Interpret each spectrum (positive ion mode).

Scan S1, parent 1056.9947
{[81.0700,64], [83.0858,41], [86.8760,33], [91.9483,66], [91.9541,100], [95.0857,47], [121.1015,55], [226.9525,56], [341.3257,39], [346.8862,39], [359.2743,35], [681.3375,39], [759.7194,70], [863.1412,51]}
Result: Ion formula probably C68H130NO6+. A better scan would help confirm this. Some main peaks are unassigned, so the spectrum may be mixed. RT 22.7 min. Energy setting: 27.5.

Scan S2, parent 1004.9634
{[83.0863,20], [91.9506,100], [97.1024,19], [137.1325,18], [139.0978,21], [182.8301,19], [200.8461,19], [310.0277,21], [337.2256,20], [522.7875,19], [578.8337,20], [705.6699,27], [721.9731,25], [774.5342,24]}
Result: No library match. No confident formula. Low-mass fragments fit 139.0978 C6H11N4+, 97.1024 C7H13+, 83.0863 C6H11+. RT 22.7 min. Energy setting: 27.5.

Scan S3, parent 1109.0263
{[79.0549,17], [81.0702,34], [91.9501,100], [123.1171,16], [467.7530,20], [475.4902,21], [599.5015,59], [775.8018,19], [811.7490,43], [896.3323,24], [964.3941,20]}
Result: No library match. No confident formula. Low-mass fragments fit 123.1171 C9H15+, 81.0702 C6H9+, 79.0549 C6H7+. RT 22.7 min. Energy setting: 27.5.

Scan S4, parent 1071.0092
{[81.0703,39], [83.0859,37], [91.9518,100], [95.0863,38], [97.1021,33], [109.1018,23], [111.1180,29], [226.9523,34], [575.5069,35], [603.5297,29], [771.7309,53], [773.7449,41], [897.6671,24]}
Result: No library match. No confident formula. Low-mass fragments fit 95.0863 C7H11+, 83.0859 C6H11+, 81.0703 C6H9+. RT 22.7 min. Energy setting: 27.5.

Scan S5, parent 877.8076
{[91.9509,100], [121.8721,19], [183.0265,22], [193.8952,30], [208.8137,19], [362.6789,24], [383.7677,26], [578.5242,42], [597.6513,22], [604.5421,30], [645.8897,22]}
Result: Ion formula probably C55H106NO6+. The selected precursor is its M+1 isotope peak. RT 22.7 min. Energy setting: 27.5.

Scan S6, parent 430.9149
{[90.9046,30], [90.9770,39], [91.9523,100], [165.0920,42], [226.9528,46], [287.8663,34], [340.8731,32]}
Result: Likely inorganic or metal-containing ion. RT 22.8 min. Energy setting: 27.5.

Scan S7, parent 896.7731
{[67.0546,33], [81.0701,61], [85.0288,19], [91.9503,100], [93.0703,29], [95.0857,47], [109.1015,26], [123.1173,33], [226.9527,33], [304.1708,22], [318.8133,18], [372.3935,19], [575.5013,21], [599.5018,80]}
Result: Ion formula probably C57H102NO6+. RT 22.8 min. Energy setting: 27.5.

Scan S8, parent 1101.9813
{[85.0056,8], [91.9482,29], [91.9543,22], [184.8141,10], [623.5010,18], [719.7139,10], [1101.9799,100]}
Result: Ion formula probably C71H130NaO6+. This ion alone may not settle the call. RT 22.8 min. Energy setting: 27.5.

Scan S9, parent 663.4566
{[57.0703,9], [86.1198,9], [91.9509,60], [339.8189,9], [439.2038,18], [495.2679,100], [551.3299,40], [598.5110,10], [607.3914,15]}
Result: Likely Tris(2,4-di-tert-butylphenyl)phosphate, CC(C)(C)c1ccc(OP(=O)(Oc2ccc(C(C)(C)C)cc2C(C)(C)C)Oc2ccc(C(C)(C)C)cc2C(C)(C)C)c(C(C)(C)C)c1 (C42H63O4P, [M+H]+). RT 22.8 min. Energy setting: 27.5.
Ranked candidates for C42H63O4P [M+H]+: Tris(2,4-di-tert-butylphenyl)phosphate, CC(C)(C)c1ccc(OP(=O)(Oc2ccc(C(C)(C)C)cc2C(C)(C)C)Oc2ccc(C(C)(C)C)cc2C(C)(C)C)c(C(C)(C)C)c1 0.75; tris(3,5-ditert-butylphenyl) phosphate, CC(C)(C)c1cc(OP(=O)(Oc2cc(C(C)(C)C)cc(C(C)(C)C)c2)Oc2cc(C(C)(C)C)cc(C(C)(C)C)c2)cc(C(C)(C)C)c1 0.04; something else 0.21

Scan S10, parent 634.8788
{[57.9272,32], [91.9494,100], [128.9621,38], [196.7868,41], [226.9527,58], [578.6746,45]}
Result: Likely inorganic or metal-containing ion. RT 22.8 min. Energy setting: 27.5.

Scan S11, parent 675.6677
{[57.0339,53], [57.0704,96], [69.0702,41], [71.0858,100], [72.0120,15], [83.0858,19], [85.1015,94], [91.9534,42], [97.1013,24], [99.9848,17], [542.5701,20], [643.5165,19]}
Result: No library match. Formula candidates: C45H87O3+ 0.28. Low-mass fragments fit 85.1015 C6H13+, 71.0858 C5H11+, 57.0704 C4H9+. RT 22.8 min. Energy setting: 27.5.

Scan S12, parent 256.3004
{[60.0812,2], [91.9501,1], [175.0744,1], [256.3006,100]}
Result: Ion formula C17H38N+; adduct and structure open. RT 22.9 min. Energy setting: 27.5.

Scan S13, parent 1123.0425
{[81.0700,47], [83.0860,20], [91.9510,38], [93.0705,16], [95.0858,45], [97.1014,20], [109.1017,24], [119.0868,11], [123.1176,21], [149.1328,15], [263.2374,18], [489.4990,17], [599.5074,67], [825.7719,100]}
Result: Ion formula probably C73H136NO6+. RT 22.9 min. Energy setting: 27.5.

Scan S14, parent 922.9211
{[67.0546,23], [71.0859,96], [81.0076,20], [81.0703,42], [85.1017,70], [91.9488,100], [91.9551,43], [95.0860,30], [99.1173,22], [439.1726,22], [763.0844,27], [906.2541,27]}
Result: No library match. No confident formula. Low-mass fragments fit 85.1017 C6H13+, 81.0703 C6H9+, 71.0859 C5H11+. RT 22.9 min. Energy setting: 27.5.

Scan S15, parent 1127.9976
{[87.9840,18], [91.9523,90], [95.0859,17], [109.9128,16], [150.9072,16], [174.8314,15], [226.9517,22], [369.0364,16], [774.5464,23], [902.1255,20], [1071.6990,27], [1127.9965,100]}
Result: Ion formula probably C73H132NaO6+. This ion alone may not settle the call. Some main peaks are unassigned, so the spectrum may be mixed. RT 22.9 min. Energy setting: 27.5.

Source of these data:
Organism: Mus musculus
Acquired on: Thermo Q Exactive Orbitrap
Treatment: vehicle
Material: blood plasma
Medium: high-fat diet
Sample: sample source: Plasma; diet: HFD; chromatography: Reversed phase; Thermo Acclaim C30 (150 x 2.1mm,3um)
Study: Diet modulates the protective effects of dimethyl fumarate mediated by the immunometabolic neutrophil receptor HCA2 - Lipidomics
